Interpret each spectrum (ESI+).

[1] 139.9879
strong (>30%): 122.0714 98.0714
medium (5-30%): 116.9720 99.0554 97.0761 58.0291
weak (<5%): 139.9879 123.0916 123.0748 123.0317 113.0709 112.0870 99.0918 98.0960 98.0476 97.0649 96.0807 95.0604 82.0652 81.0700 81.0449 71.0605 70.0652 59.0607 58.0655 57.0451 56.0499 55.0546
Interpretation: Unknown. tR 609 s.

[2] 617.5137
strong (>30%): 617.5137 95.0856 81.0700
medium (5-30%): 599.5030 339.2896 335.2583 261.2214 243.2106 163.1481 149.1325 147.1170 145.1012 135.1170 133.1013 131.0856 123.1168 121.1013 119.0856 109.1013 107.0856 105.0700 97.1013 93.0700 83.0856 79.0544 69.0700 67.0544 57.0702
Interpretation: Ion formula probably C39H69O5+. tR 610 s.
Peak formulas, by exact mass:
- 617.5137 precursor
- 599.5030 C39H67O4+ (loss of H2O)
- 339.2896 C21H39O3+
- 335.2583 C21H35O3+
- 261.2214 C18H29O+
- 243.2106 C18H27+
- 163.1481 C12H19+
- 149.1325 C11H17+
- 147.1170 C11H15+
- 145.1012 C11H13+
- 135.1170 C10H15+
- 133.1013 C10H13+
- 131.0856 C10H11+
- 123.1168 C9H15+
- 121.1013 C9H13+
- 119.0856 C9H11+
- 109.1013 C8H13+
- 107.0856 C8H11+
- 105.0700 C8H9+
- 97.1013 C7H13+
- 95.0856 C7H11+
- 93.0700 C7H9+
- 83.0856 C6H11+
- 81.0700 C6H9+
- 79.0544 C6H7+
- 69.0700 C5H9+
- 67.0544 C5H7+
- 57.0702 C4H9+

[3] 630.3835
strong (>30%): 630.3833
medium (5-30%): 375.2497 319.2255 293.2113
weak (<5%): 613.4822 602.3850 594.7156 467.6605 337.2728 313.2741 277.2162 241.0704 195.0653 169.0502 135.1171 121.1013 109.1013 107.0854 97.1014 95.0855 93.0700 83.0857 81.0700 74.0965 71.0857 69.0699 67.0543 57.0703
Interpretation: C31H53N5NaO7+; most likely C31H53N5O7 as [M+Na]+. No structure assigned. A better scan would help confirm this. tR 611 s.
Peak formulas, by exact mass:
- 630.3833 precursor
- 313.2741 C19H37O3+
- 293.2113 C18H29O3+
- 277.2162 C18H29O2+
- 195.0653 C10H11O4+
- 135.1171 C10H15+
- 121.1013 C9H13+
- 109.1013 C8H13+
- 107.0854 C8H11+
- 97.1014 C7H13+
- 95.0855 C7H11+
- 93.0700 C7H9+
- 83.0857 C6H11+
- 81.0700 C6H9+
- 74.0965 C4H12N+
- 71.0857 C5H11+
- 69.0699 C5H9+
- 67.0543 C5H7+
- 57.0703 C4H9+
Ranked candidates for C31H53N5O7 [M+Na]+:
- 0.09 CCC(C)C1NC(=O)C2CCCN2C(=O)C(C(C)CC)OC(=O)CCNC(=O)C(C)N(C)C(=O)C(C(C)CC)N(C)C1=O
- 0.08 CCC(C)C1N=C(O)C2CCCN2C(=O)C(CC(C)C)OC(=O)CCN=C(O)C(C)N(C)C(=O)C(C(C)CC)N(C)C1=O
- 0.04 CCCC1OC(=O)CCNC(=O)C(C)N(C)C(=O)C(C(C)CC)N(C)C(=O)C(C(C)CC)NC(=O)C2C(C)CCN2C1=O (in silico)
- 0.79 something else

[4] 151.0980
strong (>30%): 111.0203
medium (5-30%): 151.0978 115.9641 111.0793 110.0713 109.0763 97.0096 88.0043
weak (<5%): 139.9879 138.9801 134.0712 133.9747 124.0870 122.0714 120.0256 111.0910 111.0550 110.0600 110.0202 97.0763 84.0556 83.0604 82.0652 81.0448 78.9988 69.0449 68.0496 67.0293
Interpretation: Ion formula probably C7H11N4+. Much of the strong signal is not assigned to this ion. tR 613 s.

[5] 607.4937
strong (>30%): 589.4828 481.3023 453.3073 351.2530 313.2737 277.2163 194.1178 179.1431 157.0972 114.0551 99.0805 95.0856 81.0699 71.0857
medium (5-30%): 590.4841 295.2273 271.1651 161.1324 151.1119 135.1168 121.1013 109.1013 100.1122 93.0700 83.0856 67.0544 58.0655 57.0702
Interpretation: Ion formula probably C37H67O6+. tR 613 s.
Peak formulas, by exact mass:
- 589.4828 C37H65O5+ (loss of H2O)
- 351.2530 C21H35O4+
- 313.2737 C19H37O3+
- 295.2273 C18H31O3+
- 277.2163 C18H29O2+
- 179.1431 C12H19O+
- 161.1324 C12H17+
- 151.1119 C10H15O+
- 135.1168 C10H15+
- 121.1013 C9H13+
- 109.1013 C8H13+
- 99.0805 C6H11O+
- 95.0856 C7H11+
- 93.0700 C7H9+
- 83.0856 C6H11+
- 81.0699 C6H9+
- 71.0857 C5H11+
- 67.0544 C5H7+
- 57.0702 C4H9+

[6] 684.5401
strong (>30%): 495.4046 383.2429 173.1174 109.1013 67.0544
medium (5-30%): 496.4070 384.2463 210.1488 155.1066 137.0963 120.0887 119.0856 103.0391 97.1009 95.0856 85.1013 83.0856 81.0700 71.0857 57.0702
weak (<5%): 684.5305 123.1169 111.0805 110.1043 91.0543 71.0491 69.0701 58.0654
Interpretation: Ion formula probably C39H74NO8+. tR 613 s.
Peak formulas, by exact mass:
- 495.4046 C30H55O5+ (loss of C9H19NO3)
- 383.2429 C21H35O6+
- 210.1488 C12H20NO2+
- 173.1174 C9H17O3+
- 155.1066 C9H15O2+
- 137.0963 C9H13O+
- 119.0856 C9H11+
- 111.0805 C7H11O+
- 109.1013 C8H13+
- 103.0391 C4H7O3+
- 97.1009 C7H13+
- 95.0856 C7H11+
- 85.1013 C6H13+
- 83.0856 C6H11+
- 81.0700 C6H9+
- 71.0857 C5H11+
- 67.0544 C5H7+
- 57.0702 C4H9+

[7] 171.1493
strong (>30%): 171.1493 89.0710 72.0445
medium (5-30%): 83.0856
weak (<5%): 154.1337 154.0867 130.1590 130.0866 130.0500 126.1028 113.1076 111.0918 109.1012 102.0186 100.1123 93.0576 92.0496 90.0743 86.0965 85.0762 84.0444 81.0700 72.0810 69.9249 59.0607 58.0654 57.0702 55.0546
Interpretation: C9H19N2O+; most likely C9H18N2O as [M+H]+. No structure assigned. tR 615 s.
Peak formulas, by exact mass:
- 171.1493 precursor
- 100.1123 C6H14N+ (loss of C3H5NO)
- 89.0710 C3H9N2O+ (loss of C6H10)
- 84.0444 C4H6NO+ (loss of C5H13N)
- 83.0856 C6H11+ (loss of C3H8N2O)
- 72.0445 C3H6NO+ (loss of C6H13N)
- 55.0546 C4H7+ (loss of C5H12N2O)
Ranked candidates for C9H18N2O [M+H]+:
- 0.27 3-Cyclohexyl-1,1-dimethylurea, CN(C)C(=O)NC1CCCCC1
- 0.73 something else

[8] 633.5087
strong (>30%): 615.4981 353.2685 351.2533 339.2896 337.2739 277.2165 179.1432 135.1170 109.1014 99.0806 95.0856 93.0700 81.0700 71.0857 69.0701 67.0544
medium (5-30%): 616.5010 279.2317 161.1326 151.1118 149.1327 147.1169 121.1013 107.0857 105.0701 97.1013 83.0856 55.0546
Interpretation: Ion formula probably C39H69O6+. tR 615 s.
Peak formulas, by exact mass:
- 615.4981 C39H67O5+ (loss of H2O)
- 353.2685 C21H37O4+
- 351.2533 C21H35O4+
- 339.2896 C21H39O3+
- 337.2739 C21H37O3+
- 279.2317 C18H31O2+
- 277.2165 C18H29O2+
- 179.1432 C12H19O+
- 161.1326 C12H17+
- 151.1118 C10H15O+
- 149.1327 C11H17+
- 147.1169 C11H15+
- 135.1170 C10H15+
- 121.1013 C9H13+
- 109.1014 C8H13+
- 107.0857 C8H11+
- 105.0701 C8H9+
- 99.0806 C6H11O+
- 97.1013 C7H13+
- 95.0856 C7H11+
- 93.0700 C7H9+
- 83.0856 C6H11+
- 81.0700 C6H9+
- 71.0857 C5H11+
- 69.0701 C5H9+
- 67.0544 C5H7+
- 55.0546 C4H7+

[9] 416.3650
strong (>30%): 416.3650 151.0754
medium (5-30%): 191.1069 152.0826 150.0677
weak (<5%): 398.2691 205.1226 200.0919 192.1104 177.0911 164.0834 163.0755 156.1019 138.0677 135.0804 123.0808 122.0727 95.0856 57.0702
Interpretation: Tentative formulas, best first: C24H51NO2P+ (81% of fragment height). tR 616 s.

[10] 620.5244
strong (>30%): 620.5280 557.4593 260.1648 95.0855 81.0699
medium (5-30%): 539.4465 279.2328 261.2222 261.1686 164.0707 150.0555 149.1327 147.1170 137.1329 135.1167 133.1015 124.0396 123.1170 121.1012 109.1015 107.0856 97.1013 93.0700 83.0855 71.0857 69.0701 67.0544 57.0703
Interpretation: Ion formula probably C38H70NO5+. A better scan would help confirm this. tR 617 s.
Peak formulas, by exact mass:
- 620.5280 precursor
- 539.4465 C36H59O3+ (loss of C2H11NO2)
- 279.2328 C18H31O2+
- 261.2222 C18H29O+
- 260.1648 C16H22NO2+
- 164.0707 C9H10NO2+
- 150.0555 C8H8NO2+
- 149.1327 C11H17+
- 147.1170 C11H15+
- 137.1329 C10H17+
- 135.1167 C10H15+
- 133.1015 C10H13+
- 124.0396 C6H6NO2+
- 123.1170 C9H15+
- 121.1012 C9H13+
- 109.1015 C8H13+
- 107.0856 C8H11+
- 97.1013 C7H13+
- 95.0855 C7H11+
- 93.0700 C7H9+
- 83.0855 C6H11+
- 81.0699 C6H9+
- 71.0857 C5H11+
- 69.0701 C5H9+
- 67.0544 C5H7+
- 57.0703 C4H9+

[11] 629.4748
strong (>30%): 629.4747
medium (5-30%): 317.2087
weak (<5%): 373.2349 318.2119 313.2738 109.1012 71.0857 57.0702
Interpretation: Ion formula probably C37H66NaO6+. tR 617 s.
Peak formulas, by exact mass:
- 629.4747 precursor
- 373.2349 C21H34NaO4+
- 317.2087 C18H30NaO3+
- 313.2738 C19H37O3+
- 109.1012 C8H13+
- 71.0857 C5H11+
- 57.0702 C4H9+

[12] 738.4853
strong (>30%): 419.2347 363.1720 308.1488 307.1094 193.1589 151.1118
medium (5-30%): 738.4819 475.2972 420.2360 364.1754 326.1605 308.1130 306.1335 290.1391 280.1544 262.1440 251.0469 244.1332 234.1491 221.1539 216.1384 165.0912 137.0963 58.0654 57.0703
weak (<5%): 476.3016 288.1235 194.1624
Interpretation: Low-mass fragments fit 165.0912 C10H13O2+, 151.1118 C10H15O+, 137.0963 C9H13O+, 58.0654 C3H8N+, 57.0703 C4H9+. Tentative formulas, best first: C44H69NO6P+ (100% of fragment height). tR 618 s.

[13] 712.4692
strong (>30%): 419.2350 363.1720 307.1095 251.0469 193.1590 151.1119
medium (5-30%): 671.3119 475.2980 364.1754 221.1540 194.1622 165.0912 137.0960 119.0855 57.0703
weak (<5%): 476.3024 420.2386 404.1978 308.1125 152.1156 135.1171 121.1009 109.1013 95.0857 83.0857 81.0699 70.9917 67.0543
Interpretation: Low-mass fragments fit 165.0912 C10H13O2+, 151.1119 C10H15O+, 137.0960 C9H13O+, 119.0855 C9H11+, 57.0703 C4H9+. Tentative formulas, best first: C42H67NO6P+ (94% of fragment height). tR 619 s.

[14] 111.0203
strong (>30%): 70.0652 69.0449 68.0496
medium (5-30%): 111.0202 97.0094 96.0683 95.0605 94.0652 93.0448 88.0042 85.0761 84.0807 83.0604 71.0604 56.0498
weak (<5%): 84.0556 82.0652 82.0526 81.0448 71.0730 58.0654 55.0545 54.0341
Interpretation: Unassigned. tR 620 s.

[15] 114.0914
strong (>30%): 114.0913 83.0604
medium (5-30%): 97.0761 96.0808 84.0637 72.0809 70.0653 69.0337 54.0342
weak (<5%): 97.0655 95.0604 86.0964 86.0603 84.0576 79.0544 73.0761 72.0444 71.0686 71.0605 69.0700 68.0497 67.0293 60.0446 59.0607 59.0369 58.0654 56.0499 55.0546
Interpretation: C6H12NO+; most likely C6H11NO as [M+H]+. No structure assigned. tR 620 s.

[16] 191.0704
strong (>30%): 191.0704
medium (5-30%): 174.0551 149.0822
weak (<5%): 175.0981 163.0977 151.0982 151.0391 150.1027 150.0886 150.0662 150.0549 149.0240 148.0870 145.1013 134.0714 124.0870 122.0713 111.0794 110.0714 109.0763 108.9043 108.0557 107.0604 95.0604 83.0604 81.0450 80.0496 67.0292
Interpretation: Ion formula probably C11H11O3+. This ion alone may not settle the call. tR 623 s.

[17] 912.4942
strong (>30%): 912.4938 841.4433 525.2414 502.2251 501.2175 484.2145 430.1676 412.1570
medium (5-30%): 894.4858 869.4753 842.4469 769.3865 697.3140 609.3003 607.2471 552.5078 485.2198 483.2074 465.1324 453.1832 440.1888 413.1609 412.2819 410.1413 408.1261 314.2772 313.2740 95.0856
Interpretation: Mass differences fit H2O to 894.4858. Low-mass fragments fit 95.0856 C7H11+. tR 624 s.

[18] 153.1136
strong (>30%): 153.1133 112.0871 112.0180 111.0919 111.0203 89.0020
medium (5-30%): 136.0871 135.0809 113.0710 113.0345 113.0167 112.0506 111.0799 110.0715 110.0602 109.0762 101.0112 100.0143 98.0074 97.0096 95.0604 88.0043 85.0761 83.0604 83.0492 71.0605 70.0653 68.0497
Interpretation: Ion formula C7H13N4+; adduct and structure open. tR 624 s.

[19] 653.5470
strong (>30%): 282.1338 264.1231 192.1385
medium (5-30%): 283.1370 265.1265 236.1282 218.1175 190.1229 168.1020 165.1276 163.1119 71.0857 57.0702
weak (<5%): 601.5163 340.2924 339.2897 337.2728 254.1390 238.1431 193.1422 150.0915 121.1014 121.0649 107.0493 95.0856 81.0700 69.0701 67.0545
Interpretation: Ion formula probably C38H73N2O6+. The call may need more than this one scan. tR 625 s.
Peak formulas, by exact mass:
- 282.1338 C14H20NO5+
- 264.1231 C14H18NO4+
- 236.1282 C13H18NO3+
- 218.1175 C13H16NO2+
- 192.1385 C12H18NO+
- 190.1229 C12H16NO+
- 168.1020 C9H14NO2+
- 165.1276 C11H17O+
- 163.1119 C11H15O+
- 150.0915 C9H12NO+
- 107.0493 C7H7O+
- 95.0856 C7H11+
- 71.0857 C5H11+
- 57.0702 C4H9+

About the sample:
Acquired on: Q Exactive
Study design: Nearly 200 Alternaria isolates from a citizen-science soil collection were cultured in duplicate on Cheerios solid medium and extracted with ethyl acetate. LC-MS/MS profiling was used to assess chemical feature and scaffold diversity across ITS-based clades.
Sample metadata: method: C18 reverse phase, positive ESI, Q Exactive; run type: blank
Title: Chemical and Genetic Fungal Diversity
